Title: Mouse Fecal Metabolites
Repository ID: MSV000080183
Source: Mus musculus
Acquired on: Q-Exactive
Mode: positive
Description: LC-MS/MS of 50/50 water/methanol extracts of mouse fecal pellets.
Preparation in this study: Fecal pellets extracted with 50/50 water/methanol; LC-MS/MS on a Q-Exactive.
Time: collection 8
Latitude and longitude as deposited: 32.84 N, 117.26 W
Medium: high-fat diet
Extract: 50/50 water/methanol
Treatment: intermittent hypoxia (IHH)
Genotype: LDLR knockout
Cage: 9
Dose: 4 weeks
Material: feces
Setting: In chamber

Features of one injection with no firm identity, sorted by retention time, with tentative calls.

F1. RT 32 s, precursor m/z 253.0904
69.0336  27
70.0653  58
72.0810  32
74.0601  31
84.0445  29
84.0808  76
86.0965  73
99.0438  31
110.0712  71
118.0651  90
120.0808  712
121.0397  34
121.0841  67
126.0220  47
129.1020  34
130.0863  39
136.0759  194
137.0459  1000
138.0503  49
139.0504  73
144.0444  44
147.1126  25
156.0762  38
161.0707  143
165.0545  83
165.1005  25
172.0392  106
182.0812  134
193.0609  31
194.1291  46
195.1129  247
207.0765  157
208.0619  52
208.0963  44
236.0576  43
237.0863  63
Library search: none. Formula: undetermined. By mass alone: 70.0653 C4H8N+.

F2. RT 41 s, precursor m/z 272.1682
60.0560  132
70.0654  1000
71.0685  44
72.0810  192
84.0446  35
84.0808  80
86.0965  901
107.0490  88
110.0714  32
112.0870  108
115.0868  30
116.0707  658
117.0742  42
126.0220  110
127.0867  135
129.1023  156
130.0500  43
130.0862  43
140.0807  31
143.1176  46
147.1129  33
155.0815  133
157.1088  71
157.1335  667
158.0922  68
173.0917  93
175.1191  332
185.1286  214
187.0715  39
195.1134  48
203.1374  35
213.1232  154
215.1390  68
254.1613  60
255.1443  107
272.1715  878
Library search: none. Formula: undetermined. By mass alone: 116.0707 C5H10NO2+, 86.0965 C5H12N+, 84.0808 C5H10N+, 72.0810 C4H10N+, 70.0654 C4H8N+.

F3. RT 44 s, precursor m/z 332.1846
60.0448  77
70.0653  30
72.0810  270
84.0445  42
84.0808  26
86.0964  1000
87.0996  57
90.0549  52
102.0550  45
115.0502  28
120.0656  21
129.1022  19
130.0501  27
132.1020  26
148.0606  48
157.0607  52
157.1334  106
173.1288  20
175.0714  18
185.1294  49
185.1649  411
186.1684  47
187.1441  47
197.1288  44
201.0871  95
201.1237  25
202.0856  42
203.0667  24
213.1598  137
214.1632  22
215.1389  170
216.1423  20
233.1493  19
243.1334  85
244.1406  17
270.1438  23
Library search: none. Formula: undetermined. By mass alone: 90.0549 C3H8NO2+, 86.0964 C5H12N+, 72.0810 C4H10N+, 60.0448 C2H6NO+.

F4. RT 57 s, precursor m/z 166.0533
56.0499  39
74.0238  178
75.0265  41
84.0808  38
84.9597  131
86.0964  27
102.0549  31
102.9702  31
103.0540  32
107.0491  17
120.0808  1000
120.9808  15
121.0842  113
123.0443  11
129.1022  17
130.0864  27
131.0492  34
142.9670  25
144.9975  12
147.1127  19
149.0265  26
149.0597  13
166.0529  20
Ion formula probably C5H12NO3S+. Much of the strong signal is not assigned to this ion.

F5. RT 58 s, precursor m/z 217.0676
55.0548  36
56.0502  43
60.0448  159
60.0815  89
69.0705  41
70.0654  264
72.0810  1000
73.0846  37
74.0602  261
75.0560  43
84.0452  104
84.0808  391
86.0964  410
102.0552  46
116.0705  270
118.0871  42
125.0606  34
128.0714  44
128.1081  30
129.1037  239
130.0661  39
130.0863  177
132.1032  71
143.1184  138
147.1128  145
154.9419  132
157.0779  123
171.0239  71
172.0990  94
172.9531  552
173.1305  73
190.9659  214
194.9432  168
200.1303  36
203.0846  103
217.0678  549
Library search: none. Formula: undetermined.

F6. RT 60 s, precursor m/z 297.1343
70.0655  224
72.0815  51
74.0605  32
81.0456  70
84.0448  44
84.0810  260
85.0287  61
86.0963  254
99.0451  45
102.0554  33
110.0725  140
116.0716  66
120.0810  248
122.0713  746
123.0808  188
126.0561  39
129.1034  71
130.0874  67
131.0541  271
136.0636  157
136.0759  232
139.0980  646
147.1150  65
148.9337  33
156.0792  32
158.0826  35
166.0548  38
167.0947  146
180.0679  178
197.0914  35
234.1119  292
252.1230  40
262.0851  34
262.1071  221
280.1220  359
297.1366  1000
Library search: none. Formula: undetermined. By mass alone: 130.0874 C6H12NO2+, 129.1034 C6H13N2O+, 126.0561 C6H8NO2+, 120.0810 C8H10N+, 116.0716 C5H10NO2+, 99.0451 C5H7O2+, 86.0963 C5H12N+, 85.0287 C4H5O2+, 84.0810 C5H10N+, 84.0448 C4H6NO+, 81.0456 C4H5N2+, 72.0815 C4H10N+, 70.0655 C4H8N+.

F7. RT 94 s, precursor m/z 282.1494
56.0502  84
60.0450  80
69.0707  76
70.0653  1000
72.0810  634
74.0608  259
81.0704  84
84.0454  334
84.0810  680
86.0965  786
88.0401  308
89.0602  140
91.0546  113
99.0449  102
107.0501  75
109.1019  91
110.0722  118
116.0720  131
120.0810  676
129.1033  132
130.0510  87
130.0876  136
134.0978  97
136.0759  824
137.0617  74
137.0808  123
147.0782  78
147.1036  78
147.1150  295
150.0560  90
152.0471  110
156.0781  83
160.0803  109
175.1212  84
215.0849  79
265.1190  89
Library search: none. Ranked ion formulas (unconfirmed): C18H20NO2+, score 0.85. If right, neutral C18H19NO2, [M+H]+. Under C18H20NO2+: assigned ions: 215.0849 C17H11+, 150.0560 C8H8NO2+, 136.0759 C8H10NO+, 120.0810 C8H10N+, 109.1019 C8H13+, 107.0501 C7H7O+, 99.0449 C5H7O2+, 91.0546 C7H7+, 88.0401 C3H6NO2+, 86.0965 C5H12N+, 84.0810 C5H10N+, 84.0454 C4H6NO+, 81.0704 C6H9+, 74.0608 C3H8NO+, 72.0810 C4H10N+, 70.0653 C4H8N+, 69.0707 C5H9+, 60.0450 C2H6NO+, 56.0502 C3H6N+.

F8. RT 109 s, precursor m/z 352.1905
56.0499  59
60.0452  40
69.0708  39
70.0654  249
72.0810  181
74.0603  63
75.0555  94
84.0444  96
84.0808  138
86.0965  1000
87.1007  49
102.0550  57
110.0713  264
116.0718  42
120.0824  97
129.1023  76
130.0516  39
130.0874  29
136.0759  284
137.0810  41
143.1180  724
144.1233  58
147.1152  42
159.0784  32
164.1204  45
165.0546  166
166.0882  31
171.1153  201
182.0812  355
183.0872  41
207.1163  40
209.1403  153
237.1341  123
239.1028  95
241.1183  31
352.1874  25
Ion formula probably C14H30N3O5S+. This ion alone may not settle the call.
Peaks:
56.0499 C3H6N+
70.0654 C4H8N+
72.0810 C4H10N+
74.0603 C3H8NO+
75.0555 C2H7N2O+
84.0444 C4H6NO+
84.0808 C5H10N+
86.0965 C5H12N+
102.0550 C4H8NO2+
110.0713 C5H8N3+
129.1023 C6H13N2O+
136.0759 C8H10NO+
143.1180 C7H15N2O+
165.0546 C9H9O3+
182.0812 C9H12NO3+
207.1163 C8H19N2O2S+
209.1403 C12H19NO2+•
352.1874 C14H30N3O5S+ precursor
